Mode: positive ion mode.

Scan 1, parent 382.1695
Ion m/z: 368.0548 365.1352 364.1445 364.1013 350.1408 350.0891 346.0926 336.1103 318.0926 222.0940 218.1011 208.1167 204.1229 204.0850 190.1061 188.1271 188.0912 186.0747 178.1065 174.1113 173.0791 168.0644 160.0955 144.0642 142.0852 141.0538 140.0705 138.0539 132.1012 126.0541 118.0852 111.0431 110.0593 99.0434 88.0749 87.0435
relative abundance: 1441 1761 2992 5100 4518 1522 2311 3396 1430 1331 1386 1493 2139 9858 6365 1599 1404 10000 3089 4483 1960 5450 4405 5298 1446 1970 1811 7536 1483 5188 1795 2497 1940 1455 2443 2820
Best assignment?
C15H28NO10+; most likely C15H27NO10 as [M+H]+. No structure assigned. Estimated probability 0.77. It comes off at 63 s.
Fragment ions: 350.1408 C14H24NO9+ loss of CH4O | 318.0926 C13H18O9+• | 218.1011 C9H16NO5+ loss of C6H12O5 | 208.1167 C8H18NO5+ loss of C7H10O5 | 204.0850 C8H14NO5+ loss of C7H14O5 | 190.1061 C8H16NO4+ loss of C7H12O6 | 188.1271 C9H18NO3+ loss of C6H10O7 | 188.0912 C8H14NO4+ loss of C7H14O6 | 186.0747 C8H12NO4+ loss of C7H16O6 | 178.1065 C7H16NO4+ | 174.1113 C8H16NO3+ | 173.0791 C8H13O4+ | 168.0644 C8H10NO3+ | 160.0955 C7H14NO3+ | 144.0642 C6H10NO3+ | 142.0852 C7H12NO2+ | 141.0538 C7H9O3+ | 140.0705 C7H10NO2+ | 138.0539 C7H8NO2+ | 132.1012 C6H14NO2+ | 126.0541 C6H8NO2+ | 118.0852 C5H12NO2+ | 111.0431 C6H7O2+ | 110.0593 C6H8NO+ | 99.0434 C5H7O2+ | 88.0749 C4H10NO+ | 87.0435 C4H7O2+
Chance of each structure for C15H27NO10 [M+H]+: alpha-Fucp-(1->3)-GlcpNAcOMe, COC1OC(CO)C(O)C(OC2OC(C)C(O)C(O)C2O)C1NC(C)=O (10%) | COC1OC(CO)C(OC2OC(C)C(O)C(O)C2O)C(O)C1NC(C)=O (4%) | none of these (86%)

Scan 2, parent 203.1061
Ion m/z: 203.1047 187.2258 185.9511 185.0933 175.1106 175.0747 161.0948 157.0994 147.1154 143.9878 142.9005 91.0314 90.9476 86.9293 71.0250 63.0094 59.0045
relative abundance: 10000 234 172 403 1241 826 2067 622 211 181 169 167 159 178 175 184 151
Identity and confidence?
Composition C13H15O2+; not identified further. A better scan would help confirm this. Estimated probability 0.91. It comes off at 34 s.
Fragment ions: 203.1047 C13H15O2+ precursor | 175.1106 C12H15O+ loss of CO | 175.0747 C11H11O2+ loss of C2H4 | 161.0948 C11H13O+ loss of C2H2O | 157.0994 C12H13+ loss of CH2O2 | 147.1154 C11H15+ loss of C2O2
Chance of each structure for C13H14O2 [M+H]+: 1-(7-ethyl-3-methyl-1-benzofuran-2-yl)ethanone, CCc1cccc2c(C)c(C(C)=O)oc12 (11%) | 1-(4,6,7-trimethyl-1-benzofuran-2-yl)ethanone, CC(=O)c1cc2c(C)cc(C)c(C)c2o1 (7%) | CC1=CC2CC3C=CC(=O)C3(C)C2C1=O (6%) | none of these (76%)

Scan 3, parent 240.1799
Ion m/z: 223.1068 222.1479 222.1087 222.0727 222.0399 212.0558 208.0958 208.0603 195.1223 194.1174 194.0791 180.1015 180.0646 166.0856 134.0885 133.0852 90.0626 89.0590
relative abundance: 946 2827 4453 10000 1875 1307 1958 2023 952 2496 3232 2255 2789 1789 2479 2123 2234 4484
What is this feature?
Composition C10H26NO5+; not identified further. A better scan would help confirm this. It comes off at 70 s.

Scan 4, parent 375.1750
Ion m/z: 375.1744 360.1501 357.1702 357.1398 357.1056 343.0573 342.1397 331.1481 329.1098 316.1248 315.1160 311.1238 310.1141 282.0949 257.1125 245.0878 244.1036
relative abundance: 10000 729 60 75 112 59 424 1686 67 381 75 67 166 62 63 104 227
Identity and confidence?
C16H27N2O8+; most likely C16H26N2O8 as [M+H]+. No structure assigned. A better scan would help confirm this. Estimated probability 0.84. It comes off at 69 s.
Fragment ions: 375.1744 C16H27N2O8+ precursor | 360.1501 C15H24N2O8+• | 342.1397 C15H22N2O7+• | 331.1481 C14H23N2O7+ loss of C2H4O | 316.1248 C13H20N2O7+• | 315.1160 C13H19N2O7+ loss of C3H8O | 244.1036 C10H16N2O5+•

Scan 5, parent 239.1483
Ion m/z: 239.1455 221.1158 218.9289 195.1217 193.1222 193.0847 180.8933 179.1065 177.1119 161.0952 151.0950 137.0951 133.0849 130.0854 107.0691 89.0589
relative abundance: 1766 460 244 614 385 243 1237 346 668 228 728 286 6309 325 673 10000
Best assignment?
[M+H]+ of C10H22O6; best candidate, uncertain: pentaethylene glycol, OCCOCCOCCOCCOCCO. Likely class: Organooxygen compounds. Estimated probability 0.60. It comes off at 45 s.
Fragment ions: 239.1455 C10H23O6+ precursor | 195.1217 C8H19O5+ loss of C2H4O | 151.0950 C6H15O4+ loss of C4H8O2 | 133.0849 C6H13O3+ loss of C4H10O3 | 107.0691 C4H11O3+ loss of C6H12O3 | 89.0589 C4H9O2+ loss of C6H14O4
Chance of each structure for C10H22O6 [M+H]+: pentaethylene glycol, OCCOCCOCCOCCOCCO (60%) | none of these (40%)

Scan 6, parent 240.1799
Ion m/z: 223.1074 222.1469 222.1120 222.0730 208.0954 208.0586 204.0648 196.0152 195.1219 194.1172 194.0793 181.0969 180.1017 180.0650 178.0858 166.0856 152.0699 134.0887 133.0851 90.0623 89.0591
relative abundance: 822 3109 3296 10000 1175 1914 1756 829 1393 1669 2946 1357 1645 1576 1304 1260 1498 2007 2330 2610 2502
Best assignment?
Composition C10H26NO5+; not identified further. A better scan would help confirm this. It comes off at 68 s.

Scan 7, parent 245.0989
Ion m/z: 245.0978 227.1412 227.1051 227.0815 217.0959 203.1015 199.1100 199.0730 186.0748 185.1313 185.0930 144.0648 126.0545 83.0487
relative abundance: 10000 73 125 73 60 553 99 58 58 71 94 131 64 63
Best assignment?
Small ions: 126.0545 C6H8NO2+, 83.0487 C5H7O+. It comes off at 71 s.

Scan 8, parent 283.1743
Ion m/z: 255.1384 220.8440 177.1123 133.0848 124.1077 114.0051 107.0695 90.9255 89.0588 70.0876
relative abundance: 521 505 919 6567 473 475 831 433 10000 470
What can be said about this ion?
Likely Hexaethylene glycol, OCCOCCOCCOCCOCCOCCO or a close isomer (C12H26O7, [M+H]+). Likely class: Organooxygen compounds. Estimated probability 0.80. It comes off at 31 s.
Fragment ions: 133.0848 C6H13O3+ loss of C6H14O4 | 107.0695 C4H11O3+ loss of C8H16O4 | 89.0588 C4H9O2+ loss of C8H18O5
Chance of each structure for C12H26O7 [M+H]+: Hexaethylene glycol, OCCOCCOCCOCCOCCOCCO (44%) | none of these (56%)

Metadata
Source given for the study: environmental samples
MS platform: LTQ Orbitrap Elite
This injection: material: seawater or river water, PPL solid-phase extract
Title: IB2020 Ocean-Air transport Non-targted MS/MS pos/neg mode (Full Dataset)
